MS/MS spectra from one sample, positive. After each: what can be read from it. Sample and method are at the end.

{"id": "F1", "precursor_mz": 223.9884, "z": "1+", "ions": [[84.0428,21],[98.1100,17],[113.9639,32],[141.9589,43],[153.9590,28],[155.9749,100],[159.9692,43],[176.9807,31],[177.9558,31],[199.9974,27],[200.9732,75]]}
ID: Reads as inorganic or metal-containing ion. (p = 0.80). RT = 5.9 min

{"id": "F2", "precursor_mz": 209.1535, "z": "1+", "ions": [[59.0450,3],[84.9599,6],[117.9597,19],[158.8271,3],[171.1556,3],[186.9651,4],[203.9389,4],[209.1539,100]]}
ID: Best ion formula, uncertain: C13H21O2+. A better scan would help confirm this. RT = 5.7 min

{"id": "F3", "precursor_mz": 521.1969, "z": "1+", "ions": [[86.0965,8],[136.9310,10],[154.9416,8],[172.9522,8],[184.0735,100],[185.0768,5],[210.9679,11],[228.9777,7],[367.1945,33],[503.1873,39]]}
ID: Precursor loses H2O to 503.1873. Small ions: 86.0965 C5H12N+. No confident formula. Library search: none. RT = 5.9 min

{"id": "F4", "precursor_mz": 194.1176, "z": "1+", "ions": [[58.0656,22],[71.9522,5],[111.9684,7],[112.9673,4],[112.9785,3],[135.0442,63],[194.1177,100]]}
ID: Precursor loses C3H9N to 135.0442. Likely formula C11H16NO2 ([M]+, ion C11H16NO2+). (p = 0.80). RT = 5.7 min.
Ranked candidates for C11H16NO2 [M]+: (4-carboxyphenyl)methyl-trimethylazanium, C[N+](C)(C)Cc1ccc(C(=O)O)cc1: 0.48 | (3-carboxyphenyl)methyl-trimethylazanium, C[N+](C)(C)Cc1cccc(C(=O)O)c1: 0.03 | something else: 0.49

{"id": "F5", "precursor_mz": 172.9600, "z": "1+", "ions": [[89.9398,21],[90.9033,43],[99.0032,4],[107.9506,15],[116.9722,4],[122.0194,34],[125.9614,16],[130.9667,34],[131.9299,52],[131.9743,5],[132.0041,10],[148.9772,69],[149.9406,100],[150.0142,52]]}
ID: Reads as inorganic or metal-containing ion. (p = 0.80). RT = 5.7 min

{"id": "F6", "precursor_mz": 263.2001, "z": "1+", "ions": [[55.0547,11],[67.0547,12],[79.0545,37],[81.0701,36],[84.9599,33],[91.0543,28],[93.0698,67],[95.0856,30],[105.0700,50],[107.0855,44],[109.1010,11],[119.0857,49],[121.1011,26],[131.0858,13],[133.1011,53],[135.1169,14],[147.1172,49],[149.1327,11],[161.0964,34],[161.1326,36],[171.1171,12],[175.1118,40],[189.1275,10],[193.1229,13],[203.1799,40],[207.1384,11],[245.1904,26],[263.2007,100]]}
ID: Precursor loses H2O to 245.1904, C4H8 to 207.1384, C2H4O2 to 203.1799. A weak lead: FA 17:3;O, C17H28O3, [M+H-H2O]+. (p = 0.67). RT = 5.8 min

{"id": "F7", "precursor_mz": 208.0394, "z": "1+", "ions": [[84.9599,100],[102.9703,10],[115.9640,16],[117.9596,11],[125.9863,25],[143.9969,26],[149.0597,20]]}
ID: Probably not a sample metabolite as such: calcium adduct ion, CaC7H10N3O2+. (p = 0.80). RT = 5.8 min

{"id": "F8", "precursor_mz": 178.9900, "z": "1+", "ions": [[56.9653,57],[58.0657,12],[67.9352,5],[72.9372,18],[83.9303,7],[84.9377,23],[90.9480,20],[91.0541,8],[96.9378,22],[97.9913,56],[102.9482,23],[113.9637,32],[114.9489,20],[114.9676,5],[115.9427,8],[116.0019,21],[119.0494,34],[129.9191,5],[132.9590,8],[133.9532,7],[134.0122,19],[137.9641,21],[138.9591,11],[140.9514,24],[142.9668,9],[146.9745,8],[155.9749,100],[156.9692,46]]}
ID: Reads as inorganic or metal-containing ion. (p = 0.80). RT = 5.7 min

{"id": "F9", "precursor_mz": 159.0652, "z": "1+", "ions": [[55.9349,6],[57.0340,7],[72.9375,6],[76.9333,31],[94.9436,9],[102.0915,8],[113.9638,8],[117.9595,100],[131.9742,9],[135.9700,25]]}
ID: Best ion formula, uncertain: C7H11O4+. A better scan would help confirm this. Some main peaks are unassigned, so the spectrum may be mixed. RT = 5.8 min

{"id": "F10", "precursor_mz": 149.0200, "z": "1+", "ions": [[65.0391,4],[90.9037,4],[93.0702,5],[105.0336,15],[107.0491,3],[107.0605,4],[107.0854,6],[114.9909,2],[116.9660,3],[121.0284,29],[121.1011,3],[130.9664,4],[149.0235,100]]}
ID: Small ions: 65.0391 C5H5+. No confident formula. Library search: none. RT = 6.0 min

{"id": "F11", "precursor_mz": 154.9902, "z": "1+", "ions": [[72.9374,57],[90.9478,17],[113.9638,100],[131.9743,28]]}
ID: Reads as inorganic or metal-containing ion. (p = 0.80). RT = 5.9 min

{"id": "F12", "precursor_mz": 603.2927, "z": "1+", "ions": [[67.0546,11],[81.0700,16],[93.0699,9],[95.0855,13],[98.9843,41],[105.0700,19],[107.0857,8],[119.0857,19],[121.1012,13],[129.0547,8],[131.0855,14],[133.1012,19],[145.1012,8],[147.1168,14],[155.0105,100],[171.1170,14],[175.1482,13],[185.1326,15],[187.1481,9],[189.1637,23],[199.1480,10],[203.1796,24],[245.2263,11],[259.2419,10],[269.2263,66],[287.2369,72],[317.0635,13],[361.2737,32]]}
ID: Fragment formulas: 287.2369 C20H31O+, 269.2263 C20H29+, 155.0105 C3H8O5P+, 98.9843 H4O4P+. Best ion formula, uncertain: C29H48O11P+. (p = 0.69). RT = 5.9 min

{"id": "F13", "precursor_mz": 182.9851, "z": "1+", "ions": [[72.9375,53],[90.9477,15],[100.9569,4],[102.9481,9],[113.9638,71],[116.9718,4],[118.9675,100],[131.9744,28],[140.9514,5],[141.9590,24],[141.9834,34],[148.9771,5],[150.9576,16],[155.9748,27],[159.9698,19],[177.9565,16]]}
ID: Reads as inorganic or metal-containing ion. (p = 0.80). RT = 5.8 min

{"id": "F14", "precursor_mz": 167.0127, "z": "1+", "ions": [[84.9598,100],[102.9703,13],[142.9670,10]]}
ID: Reads as inorganic or metal-containing ion. (p = 0.80). RT = 5.9 min

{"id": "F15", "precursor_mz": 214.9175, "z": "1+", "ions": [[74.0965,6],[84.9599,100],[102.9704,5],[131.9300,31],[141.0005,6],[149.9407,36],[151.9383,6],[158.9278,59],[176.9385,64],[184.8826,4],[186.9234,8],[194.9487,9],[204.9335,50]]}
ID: Reads as inorganic or metal-containing ion. (p = 0.80). RT = 5.9 min

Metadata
Sample origin: Mus musculus
Instrument: Q Exactive
Preparation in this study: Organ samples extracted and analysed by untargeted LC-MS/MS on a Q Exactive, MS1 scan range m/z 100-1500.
Sample: material: brain; sex: female
Study: ABX 3D Mouse Plates 22-28
Keywords: 3DMouse
